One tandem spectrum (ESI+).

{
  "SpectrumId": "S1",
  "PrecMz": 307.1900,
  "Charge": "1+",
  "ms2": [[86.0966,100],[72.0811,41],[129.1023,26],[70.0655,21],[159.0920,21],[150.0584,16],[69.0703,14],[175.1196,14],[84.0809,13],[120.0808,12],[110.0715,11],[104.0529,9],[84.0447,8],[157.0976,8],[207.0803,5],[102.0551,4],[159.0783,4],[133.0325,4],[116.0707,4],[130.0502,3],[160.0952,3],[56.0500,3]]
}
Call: By mass alone: 159.0920 C10H11N2+, 157.0976 C7H13N2O2+, 120.0808 C8H10N+, 110.0715 C5H8N3+, 86.0966 C5H12N+, 84.0809 C5H10N+, 84.0447 C4H6NO+, 72.0811 C4H10N+, 70.0655 C4H8N+, 69.0703 C5H9+. Often a marker: 159.0920 (tryptophan immonium), 86.0966 (leucine or isoleucine immonium), 70.0655 (proline immonium); isomers are possible. Observed at 46 s.

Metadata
Organism or sample type: Mus musculus
Instrument: Q Exactive
Sample: extract: methanol-water (1:1); method: reverse phase C18, positive ESI, Q Exactive; material: caecum
Dataset: ABX 3D Mouse Plates 1-16
